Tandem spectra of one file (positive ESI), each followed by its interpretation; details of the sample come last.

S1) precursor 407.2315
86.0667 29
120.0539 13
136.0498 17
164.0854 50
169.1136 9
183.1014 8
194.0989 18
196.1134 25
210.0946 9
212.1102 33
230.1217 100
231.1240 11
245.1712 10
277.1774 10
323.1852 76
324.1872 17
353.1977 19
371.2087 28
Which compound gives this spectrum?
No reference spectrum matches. Formula: undetermined. Precursor loses 2 H2O to 371.2087, 3 H2O to 353.1977. RT = 116 s

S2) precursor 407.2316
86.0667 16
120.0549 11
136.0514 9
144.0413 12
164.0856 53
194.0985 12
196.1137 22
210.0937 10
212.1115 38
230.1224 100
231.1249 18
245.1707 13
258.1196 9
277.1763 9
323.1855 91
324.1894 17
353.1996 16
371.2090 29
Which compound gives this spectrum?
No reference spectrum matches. Formula: undetermined. Precursor loses 2 H2O to 371.2090, 3 H2O to 353.1996. Small ions: 120.0549 C6H6N3+. RT = 117 s

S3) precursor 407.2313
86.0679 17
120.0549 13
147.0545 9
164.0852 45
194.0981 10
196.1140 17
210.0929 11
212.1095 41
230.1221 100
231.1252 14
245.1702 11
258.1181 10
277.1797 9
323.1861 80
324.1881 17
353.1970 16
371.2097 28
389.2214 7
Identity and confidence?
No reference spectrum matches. Formula: undetermined. Precursor loses 2 H2O to 371.2097. Small ions: 120.0549 C6H6N3+. RT = 119 s

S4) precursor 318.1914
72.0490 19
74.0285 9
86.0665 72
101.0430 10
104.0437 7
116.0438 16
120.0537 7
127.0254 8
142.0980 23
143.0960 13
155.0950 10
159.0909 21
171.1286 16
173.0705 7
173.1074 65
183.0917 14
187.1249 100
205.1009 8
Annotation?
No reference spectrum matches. Formula: undetermined. Small ions: 173.1074 C11H13N2+, 159.0909 C10H11N2+. Commonly read as 159.0909 (tryptophan immonium), though other structures fit. RT = 119 s

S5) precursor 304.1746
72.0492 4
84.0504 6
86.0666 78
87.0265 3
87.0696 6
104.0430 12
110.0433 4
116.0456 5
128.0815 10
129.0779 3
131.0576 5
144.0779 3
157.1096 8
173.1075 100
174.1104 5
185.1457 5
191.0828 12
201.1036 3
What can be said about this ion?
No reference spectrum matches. Formula: undetermined. Small ions: 128.0815 C5H10N3O+. RT = 120 s

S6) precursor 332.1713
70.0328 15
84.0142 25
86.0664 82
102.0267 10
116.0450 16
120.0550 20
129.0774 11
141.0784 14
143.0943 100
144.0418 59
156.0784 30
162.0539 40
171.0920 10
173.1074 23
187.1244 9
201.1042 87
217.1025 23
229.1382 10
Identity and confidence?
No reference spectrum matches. Formula: undetermined. Small ions: 173.1074 C11H13N2+, 171.0920 C11H11N2+, 120.0550 C6H6N3+. RT = 125 s

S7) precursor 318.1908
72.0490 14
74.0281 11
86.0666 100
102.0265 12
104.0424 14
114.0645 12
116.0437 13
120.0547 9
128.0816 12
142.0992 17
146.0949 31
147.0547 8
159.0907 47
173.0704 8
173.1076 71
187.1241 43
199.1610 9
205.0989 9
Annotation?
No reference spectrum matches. Formula: undetermined. Small ions: 173.1076 C11H13N2+, 128.0816 C5H10N3O+, 120.0547 C6H6N3+. RT = 126 s

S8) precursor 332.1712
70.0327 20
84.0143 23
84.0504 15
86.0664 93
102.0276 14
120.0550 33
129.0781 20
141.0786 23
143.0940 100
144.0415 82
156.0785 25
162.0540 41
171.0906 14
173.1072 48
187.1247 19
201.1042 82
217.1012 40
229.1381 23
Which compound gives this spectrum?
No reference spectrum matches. Formula: undetermined. Small ions: 173.1072 C11H13N2+, 120.0550 C6H6N3+. RT = 127 s

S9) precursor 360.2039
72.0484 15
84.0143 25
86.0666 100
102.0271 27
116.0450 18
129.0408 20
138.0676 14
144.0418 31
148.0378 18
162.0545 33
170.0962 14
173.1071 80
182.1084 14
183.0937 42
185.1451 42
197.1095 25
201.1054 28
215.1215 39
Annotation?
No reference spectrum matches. Formula: undetermined. Small ions: 173.1071 C11H13N2+, 170.0962 C12H12N+. RT = 128 s

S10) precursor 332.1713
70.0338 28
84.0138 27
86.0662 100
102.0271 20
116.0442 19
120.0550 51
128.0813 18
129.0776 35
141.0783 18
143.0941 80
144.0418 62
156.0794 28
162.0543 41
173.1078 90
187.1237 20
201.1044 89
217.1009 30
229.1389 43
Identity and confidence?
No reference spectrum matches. Formula: undetermined. Small ions: 128.0813 C5H10N3O+, 120.0550 C6H6N3+. RT = 129 s

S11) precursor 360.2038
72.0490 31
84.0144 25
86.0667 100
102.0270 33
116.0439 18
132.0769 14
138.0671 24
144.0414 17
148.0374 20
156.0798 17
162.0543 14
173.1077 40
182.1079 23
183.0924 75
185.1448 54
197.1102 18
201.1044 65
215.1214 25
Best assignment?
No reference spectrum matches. Formula: undetermined. Small ions: 173.1077 C11H13N2+. RT = 130 s

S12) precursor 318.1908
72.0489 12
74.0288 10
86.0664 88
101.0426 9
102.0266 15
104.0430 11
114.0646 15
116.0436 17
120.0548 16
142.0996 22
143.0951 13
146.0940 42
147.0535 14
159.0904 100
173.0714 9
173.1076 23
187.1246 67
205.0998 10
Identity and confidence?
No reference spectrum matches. Formula: undetermined. Small ions: 173.1076 C11H13N2+, 120.0548 C6H6N3+. RT = 130 s

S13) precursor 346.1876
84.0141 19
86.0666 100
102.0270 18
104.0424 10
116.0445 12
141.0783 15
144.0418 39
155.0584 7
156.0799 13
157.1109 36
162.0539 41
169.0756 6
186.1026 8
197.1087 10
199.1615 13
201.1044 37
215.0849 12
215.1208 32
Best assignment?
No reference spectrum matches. Formula: undetermined. Small ions: 156.0799 C11H10N+. RT = 132 s

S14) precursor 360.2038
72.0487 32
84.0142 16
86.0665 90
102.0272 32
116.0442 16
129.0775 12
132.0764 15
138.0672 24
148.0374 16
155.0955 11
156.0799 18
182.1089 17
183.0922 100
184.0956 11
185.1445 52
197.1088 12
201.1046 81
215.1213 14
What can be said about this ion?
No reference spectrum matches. Formula: undetermined. Small ions: 156.0799 C11H10N+. RT = 132 s

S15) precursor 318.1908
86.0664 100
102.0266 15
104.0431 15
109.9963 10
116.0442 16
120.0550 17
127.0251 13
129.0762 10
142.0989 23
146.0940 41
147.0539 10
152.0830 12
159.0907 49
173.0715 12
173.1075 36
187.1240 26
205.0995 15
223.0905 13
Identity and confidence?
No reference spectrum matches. Formula: undetermined. Small ions: 173.1075 C11H13N2+, 120.0550 C6H6N3+. RT = 133 s

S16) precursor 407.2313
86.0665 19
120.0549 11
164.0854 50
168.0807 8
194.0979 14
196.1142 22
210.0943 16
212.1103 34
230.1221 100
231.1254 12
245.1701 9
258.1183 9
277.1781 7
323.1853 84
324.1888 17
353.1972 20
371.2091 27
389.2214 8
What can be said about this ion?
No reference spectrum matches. Formula: undetermined. Precursor loses 2 H2O to 371.2091, 3 H2O to 353.1972. Small ions: 120.0549 C6H6N3+. RT = 141 s

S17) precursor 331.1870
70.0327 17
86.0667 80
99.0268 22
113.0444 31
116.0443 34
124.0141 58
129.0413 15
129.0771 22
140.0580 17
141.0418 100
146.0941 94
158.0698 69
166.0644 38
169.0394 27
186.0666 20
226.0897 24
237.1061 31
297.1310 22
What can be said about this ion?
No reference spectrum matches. Formula: undetermined. RT = 142 s

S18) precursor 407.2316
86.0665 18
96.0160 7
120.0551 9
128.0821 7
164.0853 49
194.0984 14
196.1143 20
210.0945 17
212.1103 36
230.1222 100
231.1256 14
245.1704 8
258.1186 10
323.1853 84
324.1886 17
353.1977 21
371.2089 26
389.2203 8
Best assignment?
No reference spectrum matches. Formula: undetermined. Precursor loses 2 H2O to 371.2089, 3 H2O to 353.1977. Small ions: 120.0551 C6H6N3+. RT = 142 s

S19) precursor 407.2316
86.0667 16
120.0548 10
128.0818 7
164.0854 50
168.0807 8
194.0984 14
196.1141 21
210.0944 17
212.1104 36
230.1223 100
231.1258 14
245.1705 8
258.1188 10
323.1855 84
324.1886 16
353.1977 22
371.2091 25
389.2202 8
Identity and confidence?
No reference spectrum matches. Formula: undetermined. Precursor loses 2 H2O to 371.2091, 3 H2O to 353.1977. Small ions: 120.0548 C6H6N3+. RT = 144 s

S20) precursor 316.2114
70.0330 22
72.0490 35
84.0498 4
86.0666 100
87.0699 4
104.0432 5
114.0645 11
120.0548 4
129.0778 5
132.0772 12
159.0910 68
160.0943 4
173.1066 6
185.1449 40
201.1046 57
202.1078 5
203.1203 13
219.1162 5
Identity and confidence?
Tentative composition C16H30NO5+. A better scan would help confirm this. Some main peaks are unassigned, so the spectrum may be mixed. RT = 149 s

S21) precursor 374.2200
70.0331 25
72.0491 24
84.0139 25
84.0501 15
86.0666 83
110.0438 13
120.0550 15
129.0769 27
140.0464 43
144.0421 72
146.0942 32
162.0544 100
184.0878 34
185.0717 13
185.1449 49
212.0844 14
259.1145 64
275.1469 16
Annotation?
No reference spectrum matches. Formula: undetermined. Small ions: 120.0550 C6H6N3+. RT = 151 s

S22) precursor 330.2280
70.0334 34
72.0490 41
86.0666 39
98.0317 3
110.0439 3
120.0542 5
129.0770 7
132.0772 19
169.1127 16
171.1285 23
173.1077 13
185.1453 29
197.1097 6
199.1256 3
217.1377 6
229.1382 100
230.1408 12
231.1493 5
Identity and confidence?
Tentative composition C17H32NO5+. A better scan would help confirm this. Some main peaks are unassigned, so the spectrum may be mixed. RT = 160 s

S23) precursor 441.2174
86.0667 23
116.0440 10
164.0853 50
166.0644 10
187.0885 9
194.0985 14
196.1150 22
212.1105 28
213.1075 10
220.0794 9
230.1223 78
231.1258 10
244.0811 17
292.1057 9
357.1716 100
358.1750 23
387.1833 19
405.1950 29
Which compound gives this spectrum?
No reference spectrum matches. Formula: undetermined. Precursor loses 2 H2O to 405.1950, 3 H2O to 387.1833. RT = 163 s

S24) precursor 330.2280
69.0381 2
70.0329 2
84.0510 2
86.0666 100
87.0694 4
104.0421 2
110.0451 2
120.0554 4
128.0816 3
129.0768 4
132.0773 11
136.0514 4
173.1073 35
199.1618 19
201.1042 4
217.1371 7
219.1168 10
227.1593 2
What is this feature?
Tentative composition C17H32NO5+. A better scan would help confirm this. Some main peaks are unassigned, so the spectrum may be mixed. RT = 165 s

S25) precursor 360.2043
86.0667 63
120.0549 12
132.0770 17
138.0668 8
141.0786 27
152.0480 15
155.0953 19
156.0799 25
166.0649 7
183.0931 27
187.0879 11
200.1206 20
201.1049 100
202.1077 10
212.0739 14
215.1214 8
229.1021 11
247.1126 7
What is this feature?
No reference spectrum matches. Formula: undetermined. Small ions: 156.0799 C11H10N+, 120.0549 C6H6N3+. RT = 166 s

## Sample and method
Species: Tricholoma portentosum
MS platform: impact HD
Run details: setting: wild collected, mushroom festival, rural; material: mushroom fruiting body tissue; extract: methanol
Title: Mount Pisgah Mushrooms 2019 Samples
